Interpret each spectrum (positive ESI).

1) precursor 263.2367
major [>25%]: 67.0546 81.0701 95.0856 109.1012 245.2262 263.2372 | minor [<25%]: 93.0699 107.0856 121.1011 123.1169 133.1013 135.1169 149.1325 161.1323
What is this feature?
Composition C18H31O+; not identified further. Class: Fatty Acyls. Confidence 1.00. Observed at 419 s.
Peak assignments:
- 263.2372 precursor
- 245.2262 C18H29+ (H2O lost)
- 161.1323 C12H17+ (C6H14O lost)
- 149.1325 C11H17+ (C7H14O lost)
- 135.1169 C10H15+ (C8H16O lost)
- 133.1013 C10H13+ (C8H18O lost)
- 123.1169 C9H15+ (C9H16O lost)
- 121.1011 C9H13+ (C9H18O lost)
- 109.1012 C8H13+ (C10H18O lost)
- 107.0856 C8H11+ (C10H20O lost)
- 95.0856 C7H11+ (C11H20O lost)
- 93.0699 C7H9+ (C11H22O lost)
- 81.0701 C6H9+ (C12H22O lost)
- 67.0546 C5H7+ (C13H24O lost)

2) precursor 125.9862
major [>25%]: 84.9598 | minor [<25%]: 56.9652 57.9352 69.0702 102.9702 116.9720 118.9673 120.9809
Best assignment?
Reads as inorganic or metal-containing ion. Confidence 0.80. Observed at 428 s.

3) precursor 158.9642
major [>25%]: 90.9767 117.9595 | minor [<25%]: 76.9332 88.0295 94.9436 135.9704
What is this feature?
Reads as inorganic or metal-containing ion. Confidence 0.80. Observed at 428 s.

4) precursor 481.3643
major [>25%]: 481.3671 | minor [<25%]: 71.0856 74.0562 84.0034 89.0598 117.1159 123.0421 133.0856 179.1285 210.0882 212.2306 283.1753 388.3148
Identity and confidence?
Candidate ion formulas, none certain: C25H54O6P+ 0.23. Fragments with one fitting formula: 133.0856 C6H13O3+, 89.0598 C4H9O2+, 71.0856 C5H11+. Possible markers: 133.0856 (polyethylene glycol unit), 89.0598 (polyethylene glycol unit). Observed at 433 s.

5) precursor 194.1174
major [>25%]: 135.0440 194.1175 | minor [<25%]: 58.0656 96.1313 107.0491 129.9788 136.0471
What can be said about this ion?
[M]+ of C11H16NO2; best candidate, uncertain: (4-carboxyphenyl)methyl-trimethylazanium, C[N+](C)(C)Cc1ccc(C(=O)O)cc1. Confidence 0.58. Observed at 434 s.
Peak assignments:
- 194.1175 precursor
- 135.0440 C8H7O2+ (C3H9N lost)
- 107.0491 C7H7O+ (C4H9NO lost)
- 58.0656 C3H8N+ (C8H8O2 lost)
Ranked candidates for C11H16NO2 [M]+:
- 58% (4-carboxyphenyl)methyl-trimethylazanium, C[N+](C)(C)Cc1ccc(C(=O)O)cc1
- 6% (3-carboxyphenyl)methyl-trimethylazanium, C[N+](C)(C)Cc1cccc(C(=O)O)c1
- 36% something else

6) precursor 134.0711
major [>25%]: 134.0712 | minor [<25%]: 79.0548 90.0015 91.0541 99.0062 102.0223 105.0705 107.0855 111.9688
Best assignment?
Ion formula probably C7H8N3+. A better scan would help confirm this. Observed at 444 s.

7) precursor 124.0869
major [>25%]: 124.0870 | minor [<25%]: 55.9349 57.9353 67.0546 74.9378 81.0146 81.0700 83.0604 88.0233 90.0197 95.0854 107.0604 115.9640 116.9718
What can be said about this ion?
Composition C6H10N3+; not identified further. Observed at 446 s.

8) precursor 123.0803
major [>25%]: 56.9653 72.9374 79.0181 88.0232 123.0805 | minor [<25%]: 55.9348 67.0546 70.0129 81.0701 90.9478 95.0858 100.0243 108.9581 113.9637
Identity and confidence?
Ion C8H11O+, likely [M+H]+ of C8H10O; structure open. Observed at 446 s.

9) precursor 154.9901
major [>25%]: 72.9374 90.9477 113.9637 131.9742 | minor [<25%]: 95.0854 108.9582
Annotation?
Reads as inorganic or metal-containing ion. Confidence 0.80. Observed at 450 s.

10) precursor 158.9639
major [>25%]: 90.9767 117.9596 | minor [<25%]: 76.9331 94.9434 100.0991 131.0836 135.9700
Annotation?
Reads as inorganic or metal-containing ion. Confidence 0.80. Observed at 458 s.

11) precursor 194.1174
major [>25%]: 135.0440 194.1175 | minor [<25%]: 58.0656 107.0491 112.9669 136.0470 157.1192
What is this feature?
[M]+ of C11H16NO2; best candidate, uncertain: (4-carboxyphenyl)methyl-trimethylazanium, C[N+](C)(C)Cc1ccc(C(=O)O)cc1. Confidence 0.58. Observed at 464 s.
Peak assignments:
- 194.1175 precursor
- 135.0440 C8H7O2+ (C3H9N lost)
- 107.0491 C7H7O+ (C4H9NO lost)
- 58.0656 C3H8N+ (C8H8O2 lost)
Ranked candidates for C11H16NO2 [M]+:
- 58% (4-carboxyphenyl)methyl-trimethylazanium, C[N+](C)(C)Cc1ccc(C(=O)O)cc1
- 6% (3-carboxyphenyl)methyl-trimethylazanium, C[N+](C)(C)Cc1cccc(C(=O)O)c1
- 36% something else

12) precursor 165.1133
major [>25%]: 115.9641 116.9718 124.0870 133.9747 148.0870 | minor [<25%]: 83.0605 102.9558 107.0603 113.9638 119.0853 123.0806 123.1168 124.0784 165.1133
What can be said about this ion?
Ion formula probably C8H13N4+. Observed at 466 s.

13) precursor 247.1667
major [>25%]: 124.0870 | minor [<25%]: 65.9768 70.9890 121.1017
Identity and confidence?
Composition C12H19N6+; not identified further. A better scan would help confirm this. Confidence 0.94. Observed at 467 s.
Peak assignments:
- 124.0870 C6H10N3+ (C6H9N3 lost)

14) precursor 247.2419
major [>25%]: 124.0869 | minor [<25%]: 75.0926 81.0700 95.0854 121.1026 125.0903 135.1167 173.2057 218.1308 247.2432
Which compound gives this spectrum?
Composition C18H31+; not identified further. A better scan would help confirm this. Some main peaks are unassigned, so the spectrum may be mixed. Observed at 469 s.

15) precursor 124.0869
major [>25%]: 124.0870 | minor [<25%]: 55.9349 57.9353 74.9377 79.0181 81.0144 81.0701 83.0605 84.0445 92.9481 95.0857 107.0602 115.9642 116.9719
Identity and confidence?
Composition C6H10N3+; not identified further. Observed at 476 s.

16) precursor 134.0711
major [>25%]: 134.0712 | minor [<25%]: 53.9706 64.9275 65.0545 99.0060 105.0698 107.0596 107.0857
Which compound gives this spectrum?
Ion formula probably C7H8N3+. A better scan would help confirm this. Observed at 478 s.

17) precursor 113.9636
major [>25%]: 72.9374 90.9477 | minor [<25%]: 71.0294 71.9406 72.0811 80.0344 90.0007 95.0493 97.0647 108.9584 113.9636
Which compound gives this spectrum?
Reads as iron adduct ion (FeC2H4NO+). Confidence 0.97. Observed at 483 s.

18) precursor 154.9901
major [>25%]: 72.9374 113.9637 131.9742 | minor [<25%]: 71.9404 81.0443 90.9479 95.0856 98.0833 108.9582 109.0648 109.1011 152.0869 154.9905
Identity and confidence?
Reads as inorganic or metal-containing ion. Confidence 0.80. Observed at 483 s.

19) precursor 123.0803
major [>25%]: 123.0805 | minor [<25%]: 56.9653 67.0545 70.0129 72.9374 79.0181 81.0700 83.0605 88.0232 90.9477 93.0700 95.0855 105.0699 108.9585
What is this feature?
Ion C8H11O+, likely [M+H]+ of C8H10O; structure open. Observed at 488 s.

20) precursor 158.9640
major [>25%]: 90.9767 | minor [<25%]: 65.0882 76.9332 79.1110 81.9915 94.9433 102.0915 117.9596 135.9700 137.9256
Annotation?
Reads as inorganic or metal-containing ion. Confidence 0.80. Observed at 491 s.

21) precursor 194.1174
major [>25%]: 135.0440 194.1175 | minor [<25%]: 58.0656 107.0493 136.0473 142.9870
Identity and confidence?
[M]+ of C11H16NO2; best candidate, uncertain: (4-carboxyphenyl)methyl-trimethylazanium, C[N+](C)(C)Cc1ccc(C(=O)O)cc1. Confidence 0.58. Observed at 494 s.
Peak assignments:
- 194.1175 precursor
- 135.0440 C8H7O2+ (C3H9N lost)
- 107.0493 C7H7O+ (C4H9NO lost)
- 58.0656 C3H8N+ (C8H8O2 lost)
Ranked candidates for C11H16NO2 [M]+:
- 58% (4-carboxyphenyl)methyl-trimethylazanium, C[N+](C)(C)Cc1ccc(C(=O)O)cc1
- 6% (3-carboxyphenyl)methyl-trimethylazanium, C[N+](C)(C)Cc1cccc(C(=O)O)c1
- 36% something else

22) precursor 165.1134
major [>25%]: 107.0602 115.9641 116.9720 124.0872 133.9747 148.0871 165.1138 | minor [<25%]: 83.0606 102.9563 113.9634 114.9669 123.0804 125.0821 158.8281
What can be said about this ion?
Ion formula probably C8H13N4+. Observed at 496 s.

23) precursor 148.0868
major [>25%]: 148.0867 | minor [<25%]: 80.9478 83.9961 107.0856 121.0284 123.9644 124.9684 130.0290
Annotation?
Ion formula probably C8H10N3+. Observed at 498 s.

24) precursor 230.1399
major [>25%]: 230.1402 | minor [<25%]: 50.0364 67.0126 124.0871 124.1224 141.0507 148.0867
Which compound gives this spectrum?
Composition C12H16N5+; not identified further. A better scan would help confirm this. Confidence 0.98. Observed at 501 s.
Peak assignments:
- 230.1402 precursor
- 148.0867 C8H10N3+ (C4H6N2 lost)
- 124.0871 C6H10N3+ (C6H6N2 lost)

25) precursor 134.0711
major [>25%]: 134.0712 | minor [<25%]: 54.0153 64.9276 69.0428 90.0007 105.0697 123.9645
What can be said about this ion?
Ion formula probably C7H8N3+. Observed at 508 s.

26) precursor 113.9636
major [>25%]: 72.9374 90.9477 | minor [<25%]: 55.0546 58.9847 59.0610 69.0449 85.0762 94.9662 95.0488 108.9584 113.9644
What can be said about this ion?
Reads as iron adduct ion (FeC2H4NO+). Confidence 0.97. Observed at 520 s.

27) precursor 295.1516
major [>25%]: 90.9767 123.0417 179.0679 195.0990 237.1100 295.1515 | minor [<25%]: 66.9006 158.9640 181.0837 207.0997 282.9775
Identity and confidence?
Ion formula probably C14H24NaO5+. Confidence 0.58. Observed at 520 s.
Peak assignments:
- 295.1515 precursor
- 237.1100 C11H18NaO4+ (C3H6O lost)
- 207.0997 C10H16NaO3+ (C4H8O2 lost)
- 195.0990 C9H16NaO3+ (C5H8O2 lost)
- 181.0837 C8H14NaO3+ (C6H10O2 lost)
- 179.0679 C8H12NaO3+ (C6H12O2 lost)
- 123.0417 C5H8NaO2+ (C9H16O3 lost)

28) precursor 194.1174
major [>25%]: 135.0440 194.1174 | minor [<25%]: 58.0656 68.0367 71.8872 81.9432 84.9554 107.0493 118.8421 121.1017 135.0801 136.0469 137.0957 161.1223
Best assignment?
[M]+ of C11H16NO2; best candidate, uncertain: (4-carboxyphenyl)methyl-trimethylazanium, C[N+](C)(C)Cc1ccc(C(=O)O)cc1. Confidence 0.56. Observed at 525 s.
Peak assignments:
- 194.1174 precursor
- 137.0957 C9H13O+ (C2H3NO lost)
- 135.0440 C8H7O2+ (C3H9N lost)
- 121.1017 C9H13+ (C2H3NO2 lost)
- 107.0493 C7H7O+ (C4H9NO lost)
- 58.0656 C3H8N+ (C8H8O2 lost)
Ranked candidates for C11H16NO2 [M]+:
- 56% (4-carboxyphenyl)methyl-trimethylazanium, C[N+](C)(C)Cc1ccc(C(=O)O)cc1
- 6% (3-carboxyphenyl)methyl-trimethylazanium, C[N+](C)(C)Cc1cccc(C(=O)O)c1
- 38% something else

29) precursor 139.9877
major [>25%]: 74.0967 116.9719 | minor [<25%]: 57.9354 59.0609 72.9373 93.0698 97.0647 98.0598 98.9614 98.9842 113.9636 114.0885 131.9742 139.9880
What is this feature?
Reads as inorganic or metal-containing ion. Confidence 0.80. Observed at 527 s.

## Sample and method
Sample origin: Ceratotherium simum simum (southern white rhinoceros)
Acquired on: Q Exactive
Extract: methanol-water (1:1)
Latitude and longitude as deposited: 32.88 N, 117.23 W
Setting: zoo
Method: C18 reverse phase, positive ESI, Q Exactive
Sex: female
Material: feces
Health: healthy
Dataset: SD Zoo - Rhino fecal samples 2019
Keywords: Rhino, fecal
Accession: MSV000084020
